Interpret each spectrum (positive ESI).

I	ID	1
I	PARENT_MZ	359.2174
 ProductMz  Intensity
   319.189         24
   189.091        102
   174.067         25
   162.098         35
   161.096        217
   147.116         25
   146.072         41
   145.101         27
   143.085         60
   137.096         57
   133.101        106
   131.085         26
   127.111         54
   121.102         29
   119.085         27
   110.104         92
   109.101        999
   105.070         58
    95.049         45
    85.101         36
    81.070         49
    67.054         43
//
C22H31O4+; most likely C22H30O4 as [M+H]+. No structure assigned. Estimated probability 0.70. Elutes at 7.9 min.
Peaks:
- 189.091 C12H13O2+
- 161.096 C11H13O+
- 143.085 C11H11+
- 137.096 C9H13O+
- 133.101 C10H13+
- 127.111 C8H15O+
- 109.101 C8H13+
- 105.070 C8H9+
- 95.049 C6H7O+
- 81.070 C6H9+
- 67.054 C5H7+

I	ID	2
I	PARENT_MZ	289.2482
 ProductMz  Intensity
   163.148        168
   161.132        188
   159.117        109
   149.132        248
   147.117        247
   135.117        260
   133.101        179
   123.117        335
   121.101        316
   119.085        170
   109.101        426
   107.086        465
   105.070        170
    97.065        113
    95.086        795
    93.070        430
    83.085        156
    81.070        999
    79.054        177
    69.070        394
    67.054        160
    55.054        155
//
Tentative composition C20H33O+. Estimated probability 0.80. Elutes at 8.6 min.
Peaks:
- 163.148 C12H19+
- 161.132 C12H17+
- 159.117 C12H15+
- 149.132 C11H17+
- 147.117 C11H15+
- 135.117 C10H15+
- 133.101 C10H13+
- 123.117 C9H15+
- 119.085 C9H11+
- 109.101 C8H13+
- 107.086 C8H11+
- 105.070 C8H9+
- 97.065 C6H9O+
- 95.086 C7H11+
- 93.070 C7H9+
- 83.085 C6H11+
- 81.070 C6H9+
- 79.054 C6H7+
- 69.070 C5H9+
- 67.054 C5H7+
- 55.054 C4H7+

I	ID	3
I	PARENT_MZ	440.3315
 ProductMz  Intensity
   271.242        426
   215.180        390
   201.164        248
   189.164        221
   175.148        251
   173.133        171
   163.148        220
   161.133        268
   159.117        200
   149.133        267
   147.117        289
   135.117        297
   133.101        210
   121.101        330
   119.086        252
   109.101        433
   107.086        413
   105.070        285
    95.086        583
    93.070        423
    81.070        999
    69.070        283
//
C25H46NO5+; most likely C25H42O5 as [M+NH4]+. No structure assigned. This ion alone may not settle the call. Estimated probability 0.74. Elutes at 9.4 min.
Peaks:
- 215.180 C16H23+
- 201.164 C15H21+
- 189.164 C14H21+
- 175.148 C13H19+
- 173.133 C13H17+
- 163.148 C12H19+
- 161.133 C12H17+
- 159.117 C12H15+
- 149.133 C11H17+
- 147.117 C11H15+
- 135.117 C10H15+
- 133.101 C10H13+
- 119.086 C9H11+
- 109.101 C8H13+
- 107.086 C8H11+
- 105.070 C8H9+
- 95.086 C7H11+
- 93.070 C7H9+
- 81.070 C6H9+
- 69.070 C5H9+

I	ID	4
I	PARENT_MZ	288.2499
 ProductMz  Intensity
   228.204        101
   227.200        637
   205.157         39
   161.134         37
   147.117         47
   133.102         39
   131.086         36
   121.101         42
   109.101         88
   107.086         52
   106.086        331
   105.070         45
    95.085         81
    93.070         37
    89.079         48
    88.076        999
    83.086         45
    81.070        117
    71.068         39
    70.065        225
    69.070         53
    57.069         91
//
Tentatively Lauryl diethanolamide, CCCCCCCCCCCC(=O)N(CCO)CCO or a related isomer (C16H33NO3, [M+H]+). Estimated probability 0.62. Elutes at 7.4 min.
Candidates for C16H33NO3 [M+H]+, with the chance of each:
- Lauryl diethanolamide, CCCCCCCCCCCC(=O)N(CCO)CCO: 23%
- something else: 77%
Peaks:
- 227.200 C14H27O2+ loss of C2H7NO
- 147.117 C11H15+
- 109.101 C8H13+
- 107.086 C8H11+
- 106.086 C4H12NO2+
- 105.070 C8H9+
- 95.085 C7H11+
- 88.076 C4H10NO+
- 83.086 C6H11+
- 81.070 C6H9+
- 70.065 C4H8N+
- 69.070 C5H9+
- 57.069 C4H9+

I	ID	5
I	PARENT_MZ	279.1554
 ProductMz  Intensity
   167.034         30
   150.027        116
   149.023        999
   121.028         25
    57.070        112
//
Tentatively Dibutyl phthalate, CCCCOC(=O)c1ccccc1C(=O)OCCCC or a related isomer (C16H22O4, [M+H]+). Class: Benzene and substituted derivatives. Estimated probability 0.67. Elutes at 9.4 min.
Candidates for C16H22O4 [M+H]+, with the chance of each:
- Dibutyl phthalate, CCCCOC(=O)c1ccccc1C(=O)OCCCC: 67%
- Diisobutyl phthalate, CC(C)COC(=O)c1ccccc1C(=O)OCC(C)C: 8%
- something else: 25%
Peaks:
- 149.023 C8H5O3+
- 57.070 C4H9+

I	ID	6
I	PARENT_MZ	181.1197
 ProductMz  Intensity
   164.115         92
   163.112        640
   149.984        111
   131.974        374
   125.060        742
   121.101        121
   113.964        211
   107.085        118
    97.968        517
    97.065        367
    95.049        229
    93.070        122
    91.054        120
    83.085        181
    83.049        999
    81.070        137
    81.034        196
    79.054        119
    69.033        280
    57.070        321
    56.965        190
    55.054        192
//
C11H17O2+; most likely C11H16O2 as [M+H]+. No structure assigned. Estimated probability 0.74. Elutes at 5.3 min.
Peaks:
- 163.112 C11H15O+ loss of H2O
- 125.060 C7H9O2+ loss of C4H8
- 107.085 C8H11+ loss of C3H6O2
- 97.065 C6H9O+ loss of C5H8O
- 95.049 C6H7O+ loss of C5H10O
- 93.070 C7H9+ loss of C4H8O2
- 91.054 C7H7+ loss of C4H10O2
- 83.085 C6H11+ loss of C5H6O2
- 83.049 C5H7O+ loss of C6H10O
- 81.070 C6H9+
- 81.034 C5H5O+
- 79.054 C6H7+
- 69.033 C4H5O+
- 57.070 C4H9+
- 55.054 C4H7+

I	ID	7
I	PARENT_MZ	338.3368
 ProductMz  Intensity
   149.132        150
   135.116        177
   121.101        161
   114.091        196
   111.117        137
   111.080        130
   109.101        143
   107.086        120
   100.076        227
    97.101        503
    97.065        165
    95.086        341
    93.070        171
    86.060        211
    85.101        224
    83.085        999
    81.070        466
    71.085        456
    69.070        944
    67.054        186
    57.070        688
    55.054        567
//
Tentatively the lipid FA 22:1 amide (C22H43NO, [M+H]+). Estimated probability 0.51. Elutes at 11.0 min.
Peaks:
- 149.132 C11H17+
- 135.116 C10H15+
- 114.091 C6H12NO+
- 111.117 C8H15+
- 111.080 C7H11O+
- 109.101 C8H13+
- 107.086 C8H11+
- 100.076 C5H10NO+
- 97.101 C7H13+
- 97.065 C6H9O+
- 95.086 C7H11+
- 93.070 C7H9+
- 86.060 C4H8NO+
- 85.101 C6H13+
- 83.085 C6H11+
- 81.070 C6H9+
- 71.085 C5H11+
- 69.070 C5H9+
- 67.054 C5H7+
- 57.070 C4H9+
- 55.054 C4H7+

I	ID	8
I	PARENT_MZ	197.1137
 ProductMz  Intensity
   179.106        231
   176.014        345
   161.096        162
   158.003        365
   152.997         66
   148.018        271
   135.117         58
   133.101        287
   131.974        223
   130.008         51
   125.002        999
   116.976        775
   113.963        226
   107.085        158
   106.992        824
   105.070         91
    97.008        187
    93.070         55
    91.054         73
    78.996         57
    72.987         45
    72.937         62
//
Tentative composition C11H17O3+. This scan alone may not settle the call. Some main peaks are unassigned, so the spectrum may be mixed. Elutes at 5.6 min.

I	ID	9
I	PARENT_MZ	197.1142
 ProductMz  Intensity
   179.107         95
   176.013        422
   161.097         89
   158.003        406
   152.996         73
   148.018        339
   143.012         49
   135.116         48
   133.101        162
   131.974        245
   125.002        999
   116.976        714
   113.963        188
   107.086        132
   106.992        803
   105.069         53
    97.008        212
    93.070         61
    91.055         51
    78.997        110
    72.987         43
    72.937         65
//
Tentative composition C11H17O3+. This scan alone may not settle the call. Some main peaks are unassigned, so the spectrum may be mixed. Elutes at 5.6 min.

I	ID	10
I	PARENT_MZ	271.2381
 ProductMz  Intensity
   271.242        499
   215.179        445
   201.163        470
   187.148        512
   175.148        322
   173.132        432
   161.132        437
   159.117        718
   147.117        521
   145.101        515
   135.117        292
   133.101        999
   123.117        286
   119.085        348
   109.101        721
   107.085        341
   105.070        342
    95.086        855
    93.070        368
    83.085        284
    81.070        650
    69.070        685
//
Tentative composition C20H31+. Estimated probability 0.80. Elutes at 8.5 min.
Peaks:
- 271.242 precursor
- 215.179 C16H23+ loss of C4H8
- 201.163 C15H21+ loss of C5H10
- 187.148 C14H19+ loss of C6H12
- 175.148 C13H19+ loss of C7H12
- 173.132 C13H17+ loss of C7H14
- 161.132 C12H17+
- 159.117 C12H15+
- 147.117 C11H15+
- 145.101 C11H13+
- 135.117 C10H15+
- 133.101 C10H13+
- 123.117 C9H15+
- 119.085 C9H11+
- 109.101 C8H13+
- 107.085 C8H11+
- 105.070 C8H9+
- 95.086 C7H11+
- 93.070 C7H9+
- 83.085 C6H11+
- 81.070 C6H9+
- 69.070 C5H9+

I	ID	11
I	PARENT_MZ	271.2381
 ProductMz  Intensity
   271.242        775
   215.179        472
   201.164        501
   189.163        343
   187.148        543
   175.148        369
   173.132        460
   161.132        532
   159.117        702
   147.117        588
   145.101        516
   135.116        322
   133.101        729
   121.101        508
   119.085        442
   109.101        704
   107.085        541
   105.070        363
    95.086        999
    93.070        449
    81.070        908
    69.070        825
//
Tentative composition C20H31+. Estimated probability 0.80. Elutes at 8.5 min.
Peaks:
- 271.242 precursor
- 215.179 C16H23+ loss of C4H8
- 201.164 C15H21+ loss of C5H10
- 189.163 C14H21+ loss of C6H10
- 187.148 C14H19+ loss of C6H12
- 175.148 C13H19+ loss of C7H12
- 173.132 C13H17+ loss of C7H14
- 161.132 C12H17+
- 159.117 C12H15+
- 147.117 C11H15+
- 145.101 C11H13+
- 135.116 C10H15+
- 133.101 C10H13+
- 119.085 C9H11+
- 109.101 C8H13+
- 107.085 C8H11+
- 105.070 C8H9+
- 95.086 C7H11+
- 93.070 C7H9+
- 81.070 C6H9+
- 69.070 C5H9+

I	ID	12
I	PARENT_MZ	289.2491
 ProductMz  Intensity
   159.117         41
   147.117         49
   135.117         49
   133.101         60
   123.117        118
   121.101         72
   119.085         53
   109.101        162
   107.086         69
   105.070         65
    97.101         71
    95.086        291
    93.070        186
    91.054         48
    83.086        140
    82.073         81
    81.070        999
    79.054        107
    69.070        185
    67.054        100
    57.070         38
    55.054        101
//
Tentative composition C20H33O+. This scan alone may not settle the call. Estimated probability 0.73. Elutes at 8.8 min.
Peaks:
- 159.117 C12H15+
- 147.117 C11H15+
- 135.117 C10H15+
- 133.101 C10H13+
- 123.117 C9H15+
- 119.085 C9H11+
- 109.101 C8H13+
- 107.086 C8H11+
- 105.070 C8H9+
- 97.101 C7H13+
- 95.086 C7H11+
- 93.070 C7H9+
- 91.054 C7H7+
- 83.086 C6H11+
- 81.070 C6H9+
- 79.054 C6H7+
- 69.070 C5H9+
- 67.054 C5H7+
- 55.054 C4H7+

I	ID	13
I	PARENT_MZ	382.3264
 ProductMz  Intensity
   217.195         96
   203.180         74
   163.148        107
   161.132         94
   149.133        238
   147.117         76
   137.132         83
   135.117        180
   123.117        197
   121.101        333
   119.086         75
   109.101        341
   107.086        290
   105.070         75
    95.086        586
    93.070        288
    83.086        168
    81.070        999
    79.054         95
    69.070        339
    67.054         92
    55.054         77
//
C23H44NO3+; most likely C23H40O3 as [M+NH4]+. No structure assigned. Class: Prenol lipids. Estimated probability 0.86. Elutes at 9.9 min.
Peaks:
- 203.180 C15H23+
- 163.148 C12H19+
- 161.132 C12H17+
- 149.133 C11H17+
- 147.117 C11H15+
- 137.132 C10H17+
- 135.117 C10H15+
- 123.117 C9H15+
- 119.086 C9H11+
- 109.101 C8H13+
- 107.086 C8H11+
- 105.070 C8H9+
- 95.086 C7H11+
- 93.070 C7H9+
- 83.086 C6H11+
- 81.070 C6H9+
- 79.054 C6H7+
- 69.070 C5H9+
- 67.054 C5H7+
- 55.054 C4H7+

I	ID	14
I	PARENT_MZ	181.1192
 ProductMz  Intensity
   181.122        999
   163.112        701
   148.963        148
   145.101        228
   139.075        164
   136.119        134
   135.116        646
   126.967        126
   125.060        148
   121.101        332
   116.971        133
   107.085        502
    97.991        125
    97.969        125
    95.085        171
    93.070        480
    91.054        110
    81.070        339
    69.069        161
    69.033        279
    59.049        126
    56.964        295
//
[M+H]+ of C11H16O2; best candidate, uncertain: Dihydroactinidiolide, CC1(C)CCCC2(C)OC(=O)C=C12. This scan alone may not settle the call. Estimated probability 0.63. Elutes at 7.5 min.
Candidates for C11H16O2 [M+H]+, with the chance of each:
- Dihydroactinidiolide, CC1(C)CCCC2(C)OC(=O)C=C12: 63%
- something else: 37%
Peaks:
- 181.122 precursor
- 163.112 C11H15O+ loss of H2O
- 145.101 C11H13+ loss of 2 H2O
- 139.075 C8H11O2+ loss of C3H6
- 135.116 C10H15+ loss of CH2O2
- 125.060 C7H9O2+ loss of C4H8
- 107.085 C8H11+ loss of C3H6O2
- 95.085 C7H11+ loss of C4H6O2
- 93.070 C7H9+ loss of C4H8O2
- 91.054 C7H7+ loss of C4H10O2
- 81.070 C6H9+
- 69.069 C5H9+
- 69.033 C4H5O+
- 59.049 C3H7O+

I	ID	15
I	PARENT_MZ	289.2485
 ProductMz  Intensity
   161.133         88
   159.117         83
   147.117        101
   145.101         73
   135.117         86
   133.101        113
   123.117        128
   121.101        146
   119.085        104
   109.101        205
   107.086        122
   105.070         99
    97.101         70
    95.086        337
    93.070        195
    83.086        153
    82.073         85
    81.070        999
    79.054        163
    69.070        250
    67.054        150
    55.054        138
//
Tentative composition C20H33O+. Estimated probability 0.80. Elutes at 8.8 min.
Peaks:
- 161.133 C12H17+
- 159.117 C12H15+
- 147.117 C11H15+
- 145.101 C11H13+
- 135.117 C10H15+
- 133.101 C10H13+
- 123.117 C9H15+
- 119.085 C9H11+
- 109.101 C8H13+
- 107.086 C8H11+
- 105.070 C8H9+
- 97.101 C7H13+
- 95.086 C7H11+
- 93.070 C7H9+
- 83.086 C6H11+
- 81.070 C6H9+
- 79.054 C6H7+
- 69.070 C5H9+
- 67.054 C5H7+
- 55.054 C4H7+

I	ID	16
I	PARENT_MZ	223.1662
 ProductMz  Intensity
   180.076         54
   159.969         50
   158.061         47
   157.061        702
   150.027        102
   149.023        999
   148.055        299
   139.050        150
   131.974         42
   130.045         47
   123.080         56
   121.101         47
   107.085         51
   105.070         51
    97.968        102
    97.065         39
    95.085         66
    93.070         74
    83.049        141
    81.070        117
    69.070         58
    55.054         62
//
Tentative composition C14H23O2+. This spectrum alone may not be enough to confirm it. Some main peaks are unassigned, so the spectrum may be mixed. Elutes at 7.9 min.

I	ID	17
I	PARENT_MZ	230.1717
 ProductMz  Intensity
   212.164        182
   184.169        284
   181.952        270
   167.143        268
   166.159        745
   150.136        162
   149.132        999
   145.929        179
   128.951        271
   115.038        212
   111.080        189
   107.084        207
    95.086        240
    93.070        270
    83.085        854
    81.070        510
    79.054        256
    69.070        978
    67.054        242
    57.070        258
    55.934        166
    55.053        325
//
Tentative composition C12H24NO3+. Estimated probability 0.86. Elutes at 6.7 min.
Peaks:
- 212.164 C12H22NO2+ loss of H2O
- 167.143 C11H19O+ loss of CH5NO2
- 166.159 C11H20N+ loss of CH2O2 + H2O
- 149.132 C11H17+ loss of CH7NO3
- 111.080 C7H11O+
- 95.086 C7H11+
- 93.070 C7H9+
- 83.085 C6H11+
- 81.070 C6H9+
- 79.054 C6H7+
- 69.070 C5H9+
- 67.054 C5H7+
- 57.070 C4H9+
- 55.053 C4H7+

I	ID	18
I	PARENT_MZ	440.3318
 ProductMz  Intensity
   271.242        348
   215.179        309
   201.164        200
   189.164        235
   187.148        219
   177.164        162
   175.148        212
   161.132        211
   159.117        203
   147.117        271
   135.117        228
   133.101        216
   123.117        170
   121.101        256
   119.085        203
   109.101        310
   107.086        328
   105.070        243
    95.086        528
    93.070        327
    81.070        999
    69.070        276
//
C25H46NO5+; most likely C25H42O5 as [M+NH4]+. No structure assigned. This ion alone may not settle the call. Estimated probability 0.70. Elutes at 9.4 min.
Peaks:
- 215.179 C16H23+
- 201.164 C15H21+
- 189.164 C14H21+
- 187.148 C14H19+
- 177.164 C13H21+
- 175.148 C13H19+
- 161.132 C12H17+
- 159.117 C12H15+
- 147.117 C11H15+
- 135.117 C10H15+
- 133.101 C10H13+
- 123.117 C9H15+
- 119.085 C9H11+
- 109.101 C8H13+
- 107.086 C8H11+
- 105.070 C8H9+
- 95.086 C7H11+
- 93.070 C7H9+
- 81.070 C6H9+
- 69.070 C5H9+

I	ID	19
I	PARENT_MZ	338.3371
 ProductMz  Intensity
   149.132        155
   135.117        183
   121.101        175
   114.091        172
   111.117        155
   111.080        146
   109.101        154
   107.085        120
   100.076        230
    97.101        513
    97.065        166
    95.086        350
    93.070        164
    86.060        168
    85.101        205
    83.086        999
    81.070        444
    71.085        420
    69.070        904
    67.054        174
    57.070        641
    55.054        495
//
Tentatively the lipid FA 22:1 amide (C22H43NO, [M+H]+). Estimated probability 0.51. Elutes at 10.9 min.
Peaks:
- 149.132 C11H17+
- 135.117 C10H15+
- 114.091 C6H12NO+
- 111.117 C8H15+
- 111.080 C7H11O+
- 109.101 C8H13+
- 107.085 C8H11+
- 100.076 C5H10NO+
- 97.101 C7H13+
- 97.065 C6H9O+
- 95.086 C7H11+
- 93.070 C7H9+
- 86.060 C4H8NO+
- 85.101 C6H13+
- 83.086 C6H11+
- 81.070 C6H9+
- 71.085 C5H11+
- 69.070 C5H9+
- 67.054 C5H7+
- 57.070 C4H9+
- 55.054 C4H7+

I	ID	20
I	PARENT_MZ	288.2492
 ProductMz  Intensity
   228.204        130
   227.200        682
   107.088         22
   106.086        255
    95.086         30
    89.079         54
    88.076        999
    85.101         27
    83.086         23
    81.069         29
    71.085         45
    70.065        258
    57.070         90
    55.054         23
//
Tentatively Lauryl diethanolamide, CCCCCCCCCCCC(=O)N(CCO)CCO or a related isomer (C16H33NO3, [M+H]+). Estimated probability 0.64. Elutes at 7.3 min.
Candidates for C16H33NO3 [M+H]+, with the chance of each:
- Lauryl diethanolamide, CCCCCCCCCCCC(=O)N(CCO)CCO: 23%
- something else: 77%
Peaks:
- 227.200 C14H27O2+ loss of C2H7NO
- 106.086 C4H12NO2+
- 88.076 C4H10NO+
- 71.085 C5H11+
- 70.065 C4H8N+
- 57.070 C4H9+

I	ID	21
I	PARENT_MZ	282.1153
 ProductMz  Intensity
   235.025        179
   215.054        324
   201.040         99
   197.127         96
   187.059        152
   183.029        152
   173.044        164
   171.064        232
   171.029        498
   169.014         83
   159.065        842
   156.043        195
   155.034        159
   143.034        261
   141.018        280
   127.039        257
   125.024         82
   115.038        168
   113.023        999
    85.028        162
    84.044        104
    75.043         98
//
Tentative composition C10H20NO8+. This scan alone may not settle the call. Estimated probability 0.64. Elutes at 5.0 min.
Peaks:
- 187.059 C8H11O5+ loss of C2H9NO3
- 183.029 C8H7O5+ loss of C2H13NO3
- 173.044 C7H9O5+
- 171.064 C8H11O4+
- 171.029 C7H7O5+
- 169.014 C7H5O5+
- 159.065 C7H11O4+
- 155.034 C7H7O4+
- 143.034 C6H7O4+
- 141.018 C6H5O4+
- 127.039 C6H7O3+
- 125.024 C6H5O3+
- 113.023 C5H5O3+
- 85.028 C4H5O2+
- 75.043 C3H7O2+

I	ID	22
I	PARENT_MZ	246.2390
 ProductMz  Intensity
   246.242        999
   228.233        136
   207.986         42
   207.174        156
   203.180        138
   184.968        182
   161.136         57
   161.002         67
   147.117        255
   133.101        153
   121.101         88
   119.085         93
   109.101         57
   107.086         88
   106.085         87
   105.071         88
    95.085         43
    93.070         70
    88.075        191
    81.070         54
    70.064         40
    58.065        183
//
Tentative composition C14H32NO2+. Elutes at 6.6 min.

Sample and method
Source: Taonia atomaria
Mass spectrometer: LCMS q-TOF
Sample metadata: material: thallus surface; extract: methanol surface dip (5 s)
Dataset: Taonia atomaria intrathallE project LCMS pos
